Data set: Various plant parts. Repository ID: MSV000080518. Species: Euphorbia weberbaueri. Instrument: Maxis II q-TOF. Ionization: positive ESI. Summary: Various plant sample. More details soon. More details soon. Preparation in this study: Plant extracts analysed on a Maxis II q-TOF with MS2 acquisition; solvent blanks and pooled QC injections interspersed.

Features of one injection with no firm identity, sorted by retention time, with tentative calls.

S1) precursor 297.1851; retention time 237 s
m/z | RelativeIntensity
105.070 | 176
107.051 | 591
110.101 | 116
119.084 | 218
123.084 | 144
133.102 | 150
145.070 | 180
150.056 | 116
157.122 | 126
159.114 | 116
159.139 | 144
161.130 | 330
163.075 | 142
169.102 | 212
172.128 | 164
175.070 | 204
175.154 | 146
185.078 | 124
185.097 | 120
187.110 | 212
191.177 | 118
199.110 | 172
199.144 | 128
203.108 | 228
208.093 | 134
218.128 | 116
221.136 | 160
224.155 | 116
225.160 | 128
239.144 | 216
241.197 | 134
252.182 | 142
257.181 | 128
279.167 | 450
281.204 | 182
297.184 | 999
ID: Ion formula probably C20H25O2+. A better scan would help confirm this.

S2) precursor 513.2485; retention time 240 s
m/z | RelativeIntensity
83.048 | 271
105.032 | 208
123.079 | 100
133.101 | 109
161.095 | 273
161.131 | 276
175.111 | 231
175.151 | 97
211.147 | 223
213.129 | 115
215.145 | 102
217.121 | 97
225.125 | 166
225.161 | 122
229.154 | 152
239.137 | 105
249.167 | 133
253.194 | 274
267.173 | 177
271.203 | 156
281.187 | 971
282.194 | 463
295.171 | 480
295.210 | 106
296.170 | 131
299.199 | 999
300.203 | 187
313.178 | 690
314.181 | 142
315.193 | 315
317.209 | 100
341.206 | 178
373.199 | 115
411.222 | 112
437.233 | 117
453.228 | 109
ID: Ion formula probably C29H37O8+. This ion alone may not settle the call.
Assigned peaks: 83.048 C5H7O+; 105.032 C7H5O+; 123.079 C8H11O+; 133.101 C10H13+; 161.095 C11H13O+; 161.131 C12H17+; 175.111 C12H15O+; 211.147 C16H19+; 213.129 C15H17O+; 217.121 C14H17O2+; 225.125 C16H17O+; 249.167 C12H25O5+; 253.194 C19H25+; 267.173 C19H23O+; 271.203 C19H27O+; 281.187 C20H25O+; 299.199 C20H27O2+; 313.178 C20H25O3+; 315.193 C20H27O3+; 317.209 C20H29O3+; 341.206 C22H29O3+; 373.199 C22H29O5+; 437.233 C27H33O5+ (C2H4O3 lost); 453.228 C27H33O6+ (C2H4O2 lost)

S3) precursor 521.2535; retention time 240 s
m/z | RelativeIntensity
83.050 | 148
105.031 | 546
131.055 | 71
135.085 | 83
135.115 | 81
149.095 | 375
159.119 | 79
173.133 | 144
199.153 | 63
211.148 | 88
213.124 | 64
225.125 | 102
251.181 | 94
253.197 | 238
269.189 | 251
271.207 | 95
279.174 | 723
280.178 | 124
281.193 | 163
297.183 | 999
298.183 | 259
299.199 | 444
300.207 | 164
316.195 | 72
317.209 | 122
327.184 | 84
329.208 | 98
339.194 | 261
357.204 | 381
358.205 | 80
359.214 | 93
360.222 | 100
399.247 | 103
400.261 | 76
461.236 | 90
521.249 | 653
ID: Ion formula probably C31H37O7+.
Assigned peaks: 83.050 C5H7O+; 135.115 C10H15+; 149.095 C10H13O+; 173.133 C13H17+; 211.148 C16H19+; 225.125 C16H17O+; 251.181 C19H23+; 253.197 C19H25+; 269.189 C19H25O+; 271.207 C19H27O+; 279.174 C20H23O+; 297.183 C20H25O2+; 299.199 C20H27O2+; 317.209 C20H29O3+; 329.208 C21H29O3+; 339.194 C22H27O3+; 357.204 C22H29O4+; 461.236 C29H33O5+ (C2H4O2 lost); 521.249 C31H37O7+ (precursor)

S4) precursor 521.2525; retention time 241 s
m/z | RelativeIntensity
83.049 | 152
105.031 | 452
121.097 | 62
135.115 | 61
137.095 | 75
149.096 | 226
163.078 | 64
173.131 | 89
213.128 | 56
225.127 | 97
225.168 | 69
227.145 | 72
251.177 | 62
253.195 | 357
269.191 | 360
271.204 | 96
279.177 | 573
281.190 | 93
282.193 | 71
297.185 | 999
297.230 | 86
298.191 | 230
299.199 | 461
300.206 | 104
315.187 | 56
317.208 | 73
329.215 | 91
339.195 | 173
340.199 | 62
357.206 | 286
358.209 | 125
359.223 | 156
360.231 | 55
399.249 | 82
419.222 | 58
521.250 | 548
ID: Ion formula probably C31H37O7+.
Assigned peaks: 83.049 C5H7O+; 105.031 C7H5O+; 135.115 C10H15+; 137.095 C9H13O+; 149.096 C10H13O+; 173.131 C13H17+; 213.128 C15H17O+; 225.127 C16H17O+; 227.145 C16H19O+; 251.177 C19H23+; 253.195 C19H25+; 269.191 C19H25O+; 271.204 C19H27O+; 281.190 C20H25O+; 297.185 C20H25O2+; 299.199 C20H27O2+; 317.208 C20H29O3+; 339.195 C22H27O3+; 357.206 C22H29O4+; 359.223 C22H31O4+; 419.222 C27H31O4+; 521.250 C31H37O7+ (precursor)

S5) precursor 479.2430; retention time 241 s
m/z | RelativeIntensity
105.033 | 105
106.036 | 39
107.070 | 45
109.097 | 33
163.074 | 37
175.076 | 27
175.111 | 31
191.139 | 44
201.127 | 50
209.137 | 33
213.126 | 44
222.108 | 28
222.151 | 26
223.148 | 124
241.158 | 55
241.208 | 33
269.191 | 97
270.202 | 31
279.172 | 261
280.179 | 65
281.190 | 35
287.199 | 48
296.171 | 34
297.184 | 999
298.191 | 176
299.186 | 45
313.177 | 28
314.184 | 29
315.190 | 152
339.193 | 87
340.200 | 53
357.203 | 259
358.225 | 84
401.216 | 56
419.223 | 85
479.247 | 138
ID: Ion formula probably C29H35O6+.
Assigned peaks: 105.033 C7H5O+; 107.070 C4H11O3+; 201.127 C14H17O+; 213.126 C15H17O+; 223.148 C17H19+; 241.158 C17H21O+; 269.191 C19H25O+; 279.172 C20H23O+; 287.199 C19H27O2+; 297.184 C20H25O2+; 339.193 C22H27O3+; 357.203 C22H29O4+; 419.223 C27H31O4+ (C2H4O2 lost); 479.247 C29H35O6+ (precursor)

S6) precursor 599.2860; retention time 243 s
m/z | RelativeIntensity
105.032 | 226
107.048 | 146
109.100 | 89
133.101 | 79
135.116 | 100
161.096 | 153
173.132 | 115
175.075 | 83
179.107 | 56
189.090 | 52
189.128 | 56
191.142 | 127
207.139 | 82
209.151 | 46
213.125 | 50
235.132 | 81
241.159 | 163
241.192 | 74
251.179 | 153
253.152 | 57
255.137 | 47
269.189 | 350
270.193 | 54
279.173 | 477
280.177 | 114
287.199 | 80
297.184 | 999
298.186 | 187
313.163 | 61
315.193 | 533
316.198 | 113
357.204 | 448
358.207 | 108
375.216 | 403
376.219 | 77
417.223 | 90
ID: Likely formula C33H42O10 ([M+H]+, ion C33H43O10+).
Assigned peaks: 105.032 C7H5O+; 107.048 C7H7O+; 109.100 C8H13+; 133.101 C10H13+; 135.116 C10H15+; 161.096 C11H13O+; 173.132 C13H17+; 175.075 C11H11O2+; 179.107 C11H15O2+; 189.090 C12H13O2+; 189.128 C13H17O+; 191.142 C13H19O+; 207.139 C13H19O2+; 209.151 C13H21O2+; 213.125 C15H17O+; 235.132 C14H19O3+; 241.159 C17H21O+; 241.192 C18H25+; 251.179 C19H23+; 255.137 C17H19O2+; 269.189 C19H25O+; 279.173 C20H23O+; 287.199 C19H27O2+; 297.184 C20H25O2+; 313.163 C16H25O6+; 315.193 C20H27O3+; 357.204 C22H29O4+; 375.216 C22H31O5+

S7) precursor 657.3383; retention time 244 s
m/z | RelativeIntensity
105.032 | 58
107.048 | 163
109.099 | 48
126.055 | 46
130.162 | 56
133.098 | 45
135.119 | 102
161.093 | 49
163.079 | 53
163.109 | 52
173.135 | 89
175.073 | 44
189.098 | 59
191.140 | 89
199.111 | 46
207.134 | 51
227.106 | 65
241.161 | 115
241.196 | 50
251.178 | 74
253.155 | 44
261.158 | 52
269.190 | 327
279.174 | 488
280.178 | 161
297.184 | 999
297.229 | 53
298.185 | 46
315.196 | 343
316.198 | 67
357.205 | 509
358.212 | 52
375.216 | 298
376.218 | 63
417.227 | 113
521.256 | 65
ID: Ion formula probably C35H49N2O10+. This ion alone may not settle the call.
Assigned peaks: 105.032 C7H5O+; 107.048 C7H7O+; 126.055 C6H8NO2+; 133.098 C5H13N2O2+; 161.093 C6H13N2O3+; 163.109 C6H15N2O3+; 175.073 C11H11O2+; 191.140 C8H19N2O3+; 199.111 C14H15O+; 207.134 C8H19N2O4+; 227.106 C15H15O2+; 241.161 C17H21O+; 241.196 C18H25+; 253.155 C13H21N2O3+; 261.158 C15H21N2O2+; 269.190 C19H25O+; 279.174 C20H23O+; 315.196 C20H27O3+; 521.256 C31H37O7+

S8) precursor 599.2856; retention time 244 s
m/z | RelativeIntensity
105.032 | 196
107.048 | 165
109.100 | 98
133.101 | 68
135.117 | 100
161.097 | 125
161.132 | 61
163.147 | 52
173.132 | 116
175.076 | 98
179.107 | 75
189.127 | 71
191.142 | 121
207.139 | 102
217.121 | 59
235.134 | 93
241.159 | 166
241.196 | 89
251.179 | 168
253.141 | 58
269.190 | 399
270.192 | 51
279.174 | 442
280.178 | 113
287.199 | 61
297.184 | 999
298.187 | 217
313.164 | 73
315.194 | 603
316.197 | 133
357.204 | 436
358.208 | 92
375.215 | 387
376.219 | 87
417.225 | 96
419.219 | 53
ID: Likely formula C33H42O10 ([M+H]+, ion C33H43O10+).
Assigned peaks: 105.032 C7H5O+; 107.048 C7H7O+; 109.100 C8H13+; 133.101 C10H13+; 135.117 C10H15+; 161.097 C11H13O+; 161.132 C12H17+; 163.147 C12H19+; 173.132 C13H17+; 175.076 C11H11O2+; 179.107 C11H15O2+; 189.127 C13H17O+; 191.142 C13H19O+; 207.139 C13H19O2+; 217.121 C14H17O2+; 235.134 C14H19O3+; 241.159 C17H21O+; 241.196 C18H25+; 251.179 C19H23+; 253.141 C14H21O4+; 269.190 C19H25O+; 279.174 C20H23O+; 287.199 C19H27O2+; 297.184 C20H25O2+; 313.164 C16H25O6+; 315.194 C20H27O3+; 357.204 C22H29O4+; 375.215 C22H31O5+; 419.219 C27H31O4+
